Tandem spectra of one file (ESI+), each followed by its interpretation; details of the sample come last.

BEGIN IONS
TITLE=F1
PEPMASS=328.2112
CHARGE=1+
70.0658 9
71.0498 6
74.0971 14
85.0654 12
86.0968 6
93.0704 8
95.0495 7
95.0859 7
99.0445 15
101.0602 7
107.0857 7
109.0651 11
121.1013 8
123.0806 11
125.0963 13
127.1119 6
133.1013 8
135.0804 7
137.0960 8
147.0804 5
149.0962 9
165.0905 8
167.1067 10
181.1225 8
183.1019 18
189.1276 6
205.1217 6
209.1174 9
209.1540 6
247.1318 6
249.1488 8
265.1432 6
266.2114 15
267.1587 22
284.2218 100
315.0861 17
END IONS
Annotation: Tentative composition C17H30NO5+. (p = 0.68). Retention 176 s.
Fragment ions: 284.2218 C16H30NO3+; 267.1587 C15H23O4+; 266.2114 C16H28NO2+; 265.1432 C15H21O4+; 249.1488 C15H21O3+; 209.1540 C13H21O2+; 209.1174 C12H17O3+; 183.1019 C10H15O3+; 181.1225 C11H17O2+; 167.1067 C10H15O2+; 165.0905 C10H13O2+; 149.0962 C10H13O+; 147.0804 C10H11O+; 137.0960 C9H13O+; 135.0804 C9H11O+; 133.1013 C10H13+; 127.1119 C8H15O+; 125.0963 C8H13O+; 123.0806 C8H11O+; 121.1013 C9H13+; 109.0651 C7H9O+; 107.0857 C8H11+; 101.0602 C5H9O2+; 99.0445 C5H7O2+; 95.0859 C7H11+; 95.0495 C6H7O+; 93.0704 C7H9+; 86.0968 C5H12N+; 85.0654 C5H9O+; 74.0971 C4H12N+; 71.0498 C4H7O+; 70.0658 C4H8N+

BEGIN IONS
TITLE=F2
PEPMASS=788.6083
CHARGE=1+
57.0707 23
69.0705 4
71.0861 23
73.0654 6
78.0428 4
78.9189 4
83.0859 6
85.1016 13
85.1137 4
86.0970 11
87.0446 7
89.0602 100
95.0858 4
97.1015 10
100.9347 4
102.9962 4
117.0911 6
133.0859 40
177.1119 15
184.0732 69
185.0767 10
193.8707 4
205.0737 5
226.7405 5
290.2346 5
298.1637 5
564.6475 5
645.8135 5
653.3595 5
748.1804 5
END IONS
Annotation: Fragments with one fitting formula: 133.0859 C6H13O3+, 117.0911 C6H13O2+, 97.1015 C7H13+, 89.0602 C4H9O2+, 87.0446 C4H7O2+, 86.0970 C5H12N+, 85.1016 C6H13+, 83.0859 C6H11+, 73.0654 C4H9O+. Commonly read as 133.0859 (polyethylene glycol unit), 89.0602 (polyethylene glycol unit), though other structures fit. Formula: undetermined. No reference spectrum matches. Retention 425 s.

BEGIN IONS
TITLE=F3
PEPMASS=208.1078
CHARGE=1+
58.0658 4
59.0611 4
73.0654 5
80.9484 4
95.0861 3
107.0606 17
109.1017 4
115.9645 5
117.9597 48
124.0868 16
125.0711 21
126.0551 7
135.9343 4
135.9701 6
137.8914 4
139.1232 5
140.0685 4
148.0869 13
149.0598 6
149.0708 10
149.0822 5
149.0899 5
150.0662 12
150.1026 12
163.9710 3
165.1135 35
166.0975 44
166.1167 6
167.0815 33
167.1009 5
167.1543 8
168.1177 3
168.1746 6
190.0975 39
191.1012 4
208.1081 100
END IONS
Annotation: Composition C10H14N3O2+; not identified further. (p = 0.92). Retention 494 s.
Fragment ions: 208.1081 C10H14N3O2+ (precursor); 190.0975 C10H12N3O+; 167.0815 C8H11N2O2+; 166.0975 C8H12N3O+; 150.1026 C8H12N3+; 150.0662 C7H8N3O+; 149.0708 C8H9N2O+; 149.0598 C9H9O2+; 148.0869 C8H10N3+; 126.0551 C6H8NO2+; 125.0711 C6H9N2O+; 124.0868 C6H10N3+; 109.1017 C8H13+; 107.0606 C6H7N2+; 95.0861 C7H11+; 73.0654 C4H9O+; 59.0611 C2H7N2+; 58.0658 C3H8N+

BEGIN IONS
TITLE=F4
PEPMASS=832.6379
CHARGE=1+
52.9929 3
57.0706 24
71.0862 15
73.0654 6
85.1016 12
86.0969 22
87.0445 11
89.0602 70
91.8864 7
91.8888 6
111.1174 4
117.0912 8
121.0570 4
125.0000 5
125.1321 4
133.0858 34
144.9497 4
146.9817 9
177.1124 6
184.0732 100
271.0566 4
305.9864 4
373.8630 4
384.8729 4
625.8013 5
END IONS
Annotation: Fragments with one fitting formula: 133.0858 C6H13O3+, 117.0912 C6H13O2+, 89.0602 C4H9O2+, 87.0445 C4H7O2+, 86.0969 C5H12N+, 85.1016 C6H13+, 73.0654 C4H9O+. Commonly read as 133.0858 (polyethylene glycol unit), 89.0602 (polyethylene glycol unit), though other structures fit. Formula: undetermined. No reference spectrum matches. Retention 423 s.

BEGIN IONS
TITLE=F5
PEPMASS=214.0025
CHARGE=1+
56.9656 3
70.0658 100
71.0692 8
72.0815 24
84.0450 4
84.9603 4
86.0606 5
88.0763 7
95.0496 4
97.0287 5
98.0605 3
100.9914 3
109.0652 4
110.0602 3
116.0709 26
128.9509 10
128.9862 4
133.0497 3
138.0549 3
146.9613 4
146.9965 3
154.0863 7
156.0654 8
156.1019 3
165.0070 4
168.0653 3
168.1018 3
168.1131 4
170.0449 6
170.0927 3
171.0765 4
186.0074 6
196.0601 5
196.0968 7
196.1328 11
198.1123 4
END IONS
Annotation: Fragments with one fitting formula: 97.0287 C5H5O2+. Formula: undetermined. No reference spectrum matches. Retention 19 s.

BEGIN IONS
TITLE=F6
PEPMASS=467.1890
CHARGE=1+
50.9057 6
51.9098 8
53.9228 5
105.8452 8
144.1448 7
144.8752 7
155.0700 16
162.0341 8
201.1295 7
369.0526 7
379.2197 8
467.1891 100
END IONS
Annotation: Composition C21H32NaO10+; not identified further. This ion alone may not settle the call. Retention 113 s.

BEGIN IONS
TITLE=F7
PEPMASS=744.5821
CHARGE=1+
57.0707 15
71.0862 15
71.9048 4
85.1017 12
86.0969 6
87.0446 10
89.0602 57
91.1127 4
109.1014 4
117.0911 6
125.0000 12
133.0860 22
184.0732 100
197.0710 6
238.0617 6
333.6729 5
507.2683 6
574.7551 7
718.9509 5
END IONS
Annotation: Fragments with one fitting formula: 133.0860 C6H13O3+, 117.0911 C6H13O2+, 89.0602 C4H9O2+, 87.0446 C4H7O2+, 86.0969 C5H12N+, 85.1017 C6H13+. Commonly read as 133.0860 (polyethylene glycol unit), 89.0602 (polyethylene glycol unit), though other structures fit. Formula: undetermined. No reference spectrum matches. Retention 427 s.

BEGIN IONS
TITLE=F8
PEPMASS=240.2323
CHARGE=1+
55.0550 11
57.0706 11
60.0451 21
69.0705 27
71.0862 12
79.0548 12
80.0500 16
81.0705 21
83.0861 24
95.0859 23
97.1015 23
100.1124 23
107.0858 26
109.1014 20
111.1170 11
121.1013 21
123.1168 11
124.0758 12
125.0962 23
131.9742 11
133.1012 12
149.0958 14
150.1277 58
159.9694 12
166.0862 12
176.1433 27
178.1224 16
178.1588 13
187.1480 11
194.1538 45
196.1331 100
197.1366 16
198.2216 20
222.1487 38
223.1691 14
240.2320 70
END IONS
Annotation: Composition C15H30NO+; not identified further. A better scan would help confirm this. Retention 253 s.

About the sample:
Organism: Homo sapiens
Acquired on: Q Exactive
Study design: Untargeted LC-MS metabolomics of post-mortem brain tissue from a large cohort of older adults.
Sample metadata: material: brain tissue
Title: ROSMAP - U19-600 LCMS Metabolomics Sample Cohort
